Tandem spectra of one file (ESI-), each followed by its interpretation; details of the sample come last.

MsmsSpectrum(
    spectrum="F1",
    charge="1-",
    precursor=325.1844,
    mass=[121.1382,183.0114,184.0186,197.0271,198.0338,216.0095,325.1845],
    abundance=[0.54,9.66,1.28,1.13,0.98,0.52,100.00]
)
[M-H]- of C18H30O3S; a weak lead is 4-dodecan-6-ylbenzenesulfonic acid, CCCCCCC(CCCCC)c1ccc(S(=O)(=O)O)cc1 or something close to it. Class: Benzene and substituted derivatives. Estimated probability 0.52. Retention time: 658 s.
Ranked candidates for C18H30O3S [M-H]-: 4-dodecan-3-ylbenzenesulfonic acid, CCCCCCCCCC(CC)c1ccc(S(=O)(=O)O)cc1 0.30; 4-dodecan-2-ylbenzenesulfonic acid, CCCCCCCCCCC(C)c1ccc(S(=O)(=O)O)cc1 0.09; 4-dodecan-6-ylbenzenesulfonic acid, CCCCCCC(CCCCC)c1ccc(S(=O)(=O)O)cc1 0.03; 4-(4,6,8-trimethylnonan-3-yl)benzenesulfonic acid, CCC(c1ccc(S(=O)(=O)O)cc1)C(C)CC(C)CC(C)C 0.03; other 0.55
Fragment ions: 183.0114: C8H7O3S-; 184.0186: C8H8O3S-•; 197.0271: C9H9O3S-; 325.1845: C18H29O3S- (precursor)

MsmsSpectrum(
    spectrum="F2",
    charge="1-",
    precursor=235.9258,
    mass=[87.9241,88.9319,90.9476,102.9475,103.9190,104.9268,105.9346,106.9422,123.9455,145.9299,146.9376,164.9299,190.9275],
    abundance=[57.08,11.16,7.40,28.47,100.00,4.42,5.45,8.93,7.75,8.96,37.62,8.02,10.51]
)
Likely inorganic or metal-containing ion. Estimated probability 0.80. Retention time: 656 s.

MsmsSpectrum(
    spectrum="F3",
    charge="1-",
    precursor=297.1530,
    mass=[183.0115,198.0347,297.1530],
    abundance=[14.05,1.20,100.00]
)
Ion C16H25O3S-, likely [M-H]- of C16H26O3S; structure open. Class: Benzene and substituted derivatives. Estimated probability 0.99. Retention time: 627 s.
Ranked candidates for C16H26O3S [M-H]-: 4-decan-3-ylbenzenesulfonic acid, CCCCCCCC(CC)c1ccc(S(=O)(=O)O)cc1 0.19; 4-decan-2-ylbenzenesulfonic acid, CCCCCCCCC(C)c1ccc(S(=O)(=O)O)cc1 0.07; 4-decylbenzenesulfonic acid, CCCCCCCCCCc1ccc(S(=O)(=O)O)cc1 0.05; 4-decan-5-ylbenzenesulfonic acid, CCCCCC(CCCC)c1ccc(S(=O)(=O)O)cc1 0.04; C10-LAS, CCCCCCC(CCC)c1ccc(S(=O)(=O)O)cc1 0.04; other 0.61
Fragment ions: 183.0115: C8H7O3S-; 297.1530: C16H25O3S- (precursor)

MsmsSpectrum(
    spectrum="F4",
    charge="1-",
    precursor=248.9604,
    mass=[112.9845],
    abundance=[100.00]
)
Reads as salt cluster ion (C4H4O8Na3-). A better scan would help confirm this. Estimated probability 0.95. Retention time: 647 s.

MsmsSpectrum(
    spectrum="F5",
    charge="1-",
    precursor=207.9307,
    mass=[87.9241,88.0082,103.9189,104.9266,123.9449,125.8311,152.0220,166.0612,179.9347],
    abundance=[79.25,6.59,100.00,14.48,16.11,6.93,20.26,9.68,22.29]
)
Likely inorganic or metal-containing ion. Estimated probability 0.80. Retention time: 647 s.

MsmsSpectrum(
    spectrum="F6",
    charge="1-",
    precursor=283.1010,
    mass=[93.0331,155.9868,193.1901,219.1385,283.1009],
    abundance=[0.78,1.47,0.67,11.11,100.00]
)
Tentatively 4-octanoylbenzenesulfonic acid, CCCCCCCC(=O)c1ccc(S(=O)(=O)O)cc1 (C14H20O4S, [M-H]-). Estimated probability 0.67. Retention time: 640 s.
Ranked candidates for C14H20O4S [M-H]-: 4-octanoylbenzenesulfonic acid, CCCCCCCC(=O)c1ccc(S(=O)(=O)O)cc1 0.67; other 0.33
Fragment ions: 219.1385: C14H19O2- loss of O2S; 283.1009: C14H19O4S- (precursor)

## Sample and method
Organism or sample type: Homo sapiens
Mass spectrometer: Thermo Q Exactive HF hybrid Orbitrap
Preparation in this study: Stool homogenized in methanol with deuterated SCFA internal standards, derivatized, reversed-phase C18 (BEH, 1.7 um) LC, Q Exactive HF negative mode targeted PRM, quantified against a null-matrix standard curve.
Time: infancy
Clinical group: no peanut allergy
Material: stool
Method: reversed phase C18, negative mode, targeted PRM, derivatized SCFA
Run details: chromatography: Reversed phase; Acquity BEH C18 (150 x 2mm, 1.7um)
Project: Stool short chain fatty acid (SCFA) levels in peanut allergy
